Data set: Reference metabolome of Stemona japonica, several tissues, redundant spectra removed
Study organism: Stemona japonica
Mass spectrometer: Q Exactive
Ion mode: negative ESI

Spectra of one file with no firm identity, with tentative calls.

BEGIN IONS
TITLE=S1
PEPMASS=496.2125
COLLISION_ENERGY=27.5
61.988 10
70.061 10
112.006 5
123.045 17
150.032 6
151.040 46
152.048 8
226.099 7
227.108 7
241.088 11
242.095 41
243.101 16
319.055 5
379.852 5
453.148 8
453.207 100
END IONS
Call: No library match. Tentative formulas, best first: C23H34N3O7S- (79% of fragment height). Losses from the precursor: HNCO to 453.207. Small ions: 123.045 C7H7O2-.

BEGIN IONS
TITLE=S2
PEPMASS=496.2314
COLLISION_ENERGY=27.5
61.988 5
78.959 47 O3P-
96.970 7 H2O4P-
152.996 100 C3H6O5P-
171.006 4 C3H8O6P-
363.252 16
379.225 3
433.235 30
END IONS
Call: Likely formula C21H40NO10P ([M-H]-, ion C21H39NO10P-). (p = 0.75)

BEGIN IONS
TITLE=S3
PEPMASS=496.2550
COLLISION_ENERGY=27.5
55.019 8 C3H3O-
59.014 63 C2H3O2-
61.988 31
71.014 6 C3H3O2-
73.029 5 C3H5O2-
75.009 6 C2H3O3-
98.037 7
99.009 4 C4H3O3-
101.025 4
111.009 4
123.045 3
127.004 39 C5H3O4-
274.115 4 C8H20NO9-
328.191 5 C20H26NO3- loss of C5H12O6
356.186 22
380.207 3
388.212 63 C22H30NO5- loss of C3H8O4
400.176 100 C22H26NO6- loss of C3H12O3
401.180 6
432.200 5
464.229 4
496.254 41 C25H38NO9- (precursor)
END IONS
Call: Best ion formula, uncertain: C25H38NO9-. (p = 0.82)

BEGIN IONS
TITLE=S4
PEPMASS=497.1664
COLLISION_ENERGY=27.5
59.014 10 C2H3O2-
61.988 79
71.014 9 C3H3O2-
73.029 8 C3H5O2-
85.029 4
101.024 5 C4H5O3-
113.024 4
121.030 31 C7H5O2-
122.037 16 C7H6O2-•
135.045 3
136.053 7
153.056 9 C8H9O3-
161.046 5 C6H9O5-
230.094 6
232.111 31 C14H16O3-•
247.134 5 C15H19O3-
258.090 33 C15H14O4-•
273.113 27 C16H17O4-
276.100 12 C15H16O5-•
291.124 100 C16H19O5-
292.127 4
453.176 6 C22H29O10- loss of CO2
END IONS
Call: Best ion formula, uncertain: C23H29O12-. (p = 0.84)

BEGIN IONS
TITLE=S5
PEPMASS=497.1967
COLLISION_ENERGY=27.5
121.030 100 C7H5O2-
147.045 6 C9H7O2-
197.061 4
225.056 7 C14H9O3-
239.071 8 C15H11O3-
240.078 7
331.134 7 C22H19O3- loss of C9H10O3
375.160 17 C24H23O4- loss of C7H6O2
482.173 6
497.197 49 C31H29O6- (precursor)
END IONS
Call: Likely formula C31H30O6 ([M-H]-, ion C31H29O6-). (p = 0.77)

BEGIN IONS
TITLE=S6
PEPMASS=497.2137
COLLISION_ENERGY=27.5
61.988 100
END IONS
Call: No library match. Tentative formulas, best first: C23H33N2O10- (100% of fragment height).

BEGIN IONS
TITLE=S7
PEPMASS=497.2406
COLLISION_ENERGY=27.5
96.045 5 C5H6NO-
116.051 32 C8H6N-
137.060 6 C8H9O2-
137.072 5 C7H9N2O-
139.051 18 C6H7N2O2-
144.045 21 C9H6NO-
168.078 8 C7H10N3O2-
211.088 8 C13H11N2O-
213.104 8 C13H13N2O-
229.134 9
239.083 21 C14H11N2O2-
243.103 5 C15H15O3-
255.113 5 C15H15N2O2-
257.129 10 C15H17N2O2-
268.108 8
281.082 4 C17H13O4-
340.165 4
352.167 12 C20H22N3O3- loss of C6H11NO3
381.192 11 C21H25N4O3- loss of C5H8O3
396.156 100 C21H22N3O5- loss of C5H11NO
425.183 21 C22H25N4O5- loss of C4H8O
497.244 42 C26H33N4O6- (precursor)
END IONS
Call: Best ion formula, uncertain: C26H33N4O6-. (p = 0.81)

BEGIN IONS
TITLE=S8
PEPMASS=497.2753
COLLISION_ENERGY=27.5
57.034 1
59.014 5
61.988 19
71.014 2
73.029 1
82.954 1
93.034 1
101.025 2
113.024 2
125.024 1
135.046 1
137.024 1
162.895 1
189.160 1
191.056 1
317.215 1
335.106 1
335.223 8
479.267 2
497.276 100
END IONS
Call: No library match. No formula scored well. Losses from the precursor: C6H10O5 to 335.223. Small ions: 125.024 C6H5O3-, 113.024 C5H5O3-, 101.025 C4H5O3-, 73.029 C3H5O2-, 71.014 C3H3O2-, 59.014 C2H3O2-.

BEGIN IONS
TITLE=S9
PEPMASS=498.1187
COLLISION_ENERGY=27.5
59.014 5 C2H3O2-
61.988 7
74.025 4
99.056 4 C4H7N2O-
106.042 5
128.035 14 C5H6NO3-
133.030 6 C8H5O2-
143.046 16 C5H7N2O3-
161.097 9 C11H13O-
165.002 11 C8H5O2S-
165.056 5 C9H9O3-
166.010 4
192.043 10
192.996 10 C9H5O3S-
205.087 19 C12H13O3-
225.023 100 C10H9O4S-
254.078 7 C10H12N3O5-
272.089 36 C10H14N3O6-
END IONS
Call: Best ion formula, uncertain: C20H24N3O10S-. (p = 0.57)

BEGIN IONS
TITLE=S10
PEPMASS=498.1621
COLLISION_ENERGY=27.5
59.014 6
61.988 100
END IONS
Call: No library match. Tentative formulas, best first: C23H32NO7S2- (94% of fragment height). Small ions: 59.014 C2H3O2-.

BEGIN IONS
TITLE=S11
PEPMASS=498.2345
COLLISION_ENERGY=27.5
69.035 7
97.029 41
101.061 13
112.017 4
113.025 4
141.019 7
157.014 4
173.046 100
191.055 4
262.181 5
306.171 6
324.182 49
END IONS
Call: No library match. Tentative formulas, best first: C24H36NO10- (90% of fragment height). If right, neutral C24H37NO10, [M-H]-. Under C24H36NO10-: fragments: 324.182 C17H26NO5-, 306.171 C17H24NO4-, 262.181 C16H24NO2-, 173.046 C7H9O5-, 141.019 C6H5O4-, 113.025 C5H5O3-, 101.061 C5H9O2-, 97.029 C5H5O2-, 69.035 C4H5O-.

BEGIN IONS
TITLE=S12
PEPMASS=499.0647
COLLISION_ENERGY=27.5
59.014 15 C2H3O2-
85.029 8 C4H5O2-
93.035 10 C6H5O-
113.024 7 C5H5O3-
134.037 10
136.017 8
149.024 13 C8H5O3-
164.048 14 C9H8O3-•
173.045 17 C7H9O5-
187.076 6 C12H11O2-
191.056 100 C7H11O6-
193.014 7 C9H5O5-
208.038 20 C10H8O5-•
223.061 48 C11H11O5-
255.030 8
271.024 21
300.027 42 C15H8O7-•
301.035 18 C15H9O7- loss of C6H11ClO5
325.129 10
385.113 9
451.326 7
463.088 48 C21H19O12- loss of HCl
END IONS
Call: Tentatively O=c1c(OC2C(O)OC(CO)C(O)C2O)c(-c2ccc(O)c(O)c2)oc2cc(O)cc(O)c12 or a related isomer (C21H20O12, [M+Cl]-). (p = 0.52).
Ranked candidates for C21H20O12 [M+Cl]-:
0.30 Hyperoside, O=c1c(OC2OC(CO)C(O)C(O)C2O)c(-c2ccc(O)c(O)c2)oc2cc(O)cc(O)c12
0.20 Isoquercitroside, O=c1c(OC2OC(C(O)CO)C(O)C2O)c(-c2ccc(O)c(O)c2)oc2cc(O)cc(O)c12
0.05 O=c1c(OC2OCC(O)C(O)C2(O)CO)c(-c2ccc(O)c(O)c2)oc2cc(O)cc(O)c12
0.05 Isoquercetrin, O=c1c(OCC2OC(O)C(O)C(O)C2O)c(-c2ccc(O)c(O)c2)oc2cc(O)cc(O)c12
0.04 O=c1c(OC2C(O)OC(CO)C(O)C2O)c(-c2ccc(O)c(O)c2)oc2cc(O)cc(O)c12
0.36 other

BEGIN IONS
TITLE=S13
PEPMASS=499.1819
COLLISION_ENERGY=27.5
96.960 5
106.042 21 C7H6O-•
161.097 39 C11H13O-
205.087 100 C12H13O3-
END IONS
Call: Tentatively CC(C)=CCc1cc(C(=O)O)ccc1OC1OC(COC2OCC(O)(CO)C2O)C(O)C(O)C1O or a related isomer (C23H32O12, [M-H]-). (p = 0.51).
Ranked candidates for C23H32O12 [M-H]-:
0.16 CC(C)=CCc1cc(C(=O)O)ccc1OC1OC(COC2OCC(O)(CO)C2O)C(O)C(O)C1O
0.05 CC(C)=CCc1cc(C(=O)OC2OC(COC3OCC(O)(CO)C3O)C(O)C(O)C2O)ccc1O (in silico)
0.79 other

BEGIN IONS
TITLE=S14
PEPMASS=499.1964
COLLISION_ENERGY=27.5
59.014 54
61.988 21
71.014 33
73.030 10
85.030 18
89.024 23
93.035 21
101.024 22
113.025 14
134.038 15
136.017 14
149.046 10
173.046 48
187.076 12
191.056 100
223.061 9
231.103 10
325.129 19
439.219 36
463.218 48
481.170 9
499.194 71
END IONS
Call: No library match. No formula scored well. Small ions: 173.046 C7H9O5-, 149.046 C5H9O5-, 113.025 C5H5O3-, 101.024 C4H5O3-, 93.035 C6H5O-, 89.024 C3H5O3-, 85.030 C4H5O2-, 73.030 C3H5O2-, 71.014 C3H3O2-, 59.014 C2H3O2-.

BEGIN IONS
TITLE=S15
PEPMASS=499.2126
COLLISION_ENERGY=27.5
93.034 2 C6H5O-
107.050 5 C7H7O-
135.045 9 C8H7O2-
136.053 4 C8H8O2-•
137.061 4 C8H9O2-
175.040 2 C10H7O3-
176.048 3 C10H8O3-•
181.103 4 C14H13-
197.097 2 C14H13O-
223.076 2 C15H11O2-
225.092 7 C15H13O2-
241.086 7 C15H13O3-
255.102 3 C16H15O3-
256.111 2 C16H16O3-•
257.082 4 C15H13O4-
257.119 2 C16H17O3-
296.105 2 C18H16O4-•
297.113 5 C18H17O4-
311.128 2 C19H19O4- loss of C12H12O2
337.144 2 C21H21O4- loss of C10H10O2
393.171 9 C24H25O5- loss of C7H6O
499.213 100 C31H31O6- (precursor)
END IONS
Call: Best ion formula, uncertain: C31H31O6-. (p = 0.90)

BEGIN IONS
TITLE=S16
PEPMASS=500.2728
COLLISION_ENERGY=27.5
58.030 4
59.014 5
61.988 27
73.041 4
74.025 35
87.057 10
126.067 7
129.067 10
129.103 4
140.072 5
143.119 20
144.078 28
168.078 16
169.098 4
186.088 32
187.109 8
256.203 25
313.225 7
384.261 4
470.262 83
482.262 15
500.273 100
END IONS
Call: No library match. Tentative formulas, best first: C22H38N5O8- (100% of fragment height). Under C22H38N5O8-: assigned ions: 482.262 C22H36N5O7-, 470.262 C21H36N5O7-, 313.225 C15H29N4O3-, 256.203 C13H26N3O2-, 187.109 C8H15N2O3-, 186.088 C7H12N3O3-, 169.098 C8H13N2O2-, 168.078 C7H10N3O2-, 144.078 C5H10N3O2-, 143.119 C7H15N2O-, 140.072 C7H10NO2-, 129.103 C6H13N2O-, 129.067 C5H9N2O2-, 126.067 C5H8N3O-, 87.057 C3H7N2O-, 74.025 C2H4NO2-, 73.041 C2H5N2O-, 59.014 C2H3O2-, 58.030 C2H4NO-. Losses from the precursor: H2O to 482.262, CH2O to 470.262.

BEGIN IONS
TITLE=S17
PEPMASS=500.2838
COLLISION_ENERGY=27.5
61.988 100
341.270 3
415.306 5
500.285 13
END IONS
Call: Best ion formula, uncertain: C29H42NO4S-. (p = 0.87)

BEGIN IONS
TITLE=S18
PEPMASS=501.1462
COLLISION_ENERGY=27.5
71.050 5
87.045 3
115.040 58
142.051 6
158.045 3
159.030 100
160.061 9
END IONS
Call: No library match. No formula scored well. Small ions: 159.030 C6H7O5-, 142.051 C6H8NO3-, 115.040 C5H7O3-, 71.050 C4H7O-.

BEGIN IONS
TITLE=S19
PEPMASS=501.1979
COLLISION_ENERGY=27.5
59.014 81 C2H3O2-
69.035 14 C4H5O-
71.014 43 C3H3O2-
73.030 7 C3H5O2-
85.030 12 C4H5O2-
89.024 34 C3H5O3-
101.024 28 C4H5O3-
113.025 79 C5H5O3-
119.035 14 C4H7O4-
123.082 9 C8H11O-
137.025 5 C7H5O3-
137.097 4 C9H13O-
143.035 4 C6H7O4-
161.046 25 C6H9O5-
163.113 36 C11H15O-
179.056 17 C6H11O6-
189.128 10 C13H17O-
207.139 17 C13H19O2-
225.150 5 C13H21O3-
387.164 100
387.203 10 C19H31O8- loss of C4H2O4
388.168 4
END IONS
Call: Composition C23H33O12-; not identified further. (p = 0.99)

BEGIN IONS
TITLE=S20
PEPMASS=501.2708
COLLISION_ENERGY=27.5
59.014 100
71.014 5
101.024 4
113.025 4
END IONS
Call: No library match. No formula scored well. Small ions: 71.014 C3H3O2-, 59.014 C2H3O2-.

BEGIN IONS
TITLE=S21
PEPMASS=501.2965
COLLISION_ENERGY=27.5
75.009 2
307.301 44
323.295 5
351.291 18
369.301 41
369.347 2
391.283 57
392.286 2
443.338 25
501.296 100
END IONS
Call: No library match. Tentative formulas, best first: C28H41N2O6- (67% of fragment height). If right, neutral C28H42N2O6, [M-H]-.

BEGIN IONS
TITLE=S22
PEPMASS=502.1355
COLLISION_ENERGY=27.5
59.014 15 C2H3O2-
71.014 7 C3H3O2-
85.029 7 C4H5O2-
89.024 5 C3H5O3-
101.024 4 C4H5O3-
113.024 8 C5H5O3-
135.045 5 C8H7O2-
179.035 4 C9H7O4-
191.056 100 C7H11O6-
353.087 28 C16H17O9- loss of C8H7NO2
END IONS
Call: Best ion formula, uncertain: C24H24NO11-. (p = 0.60)
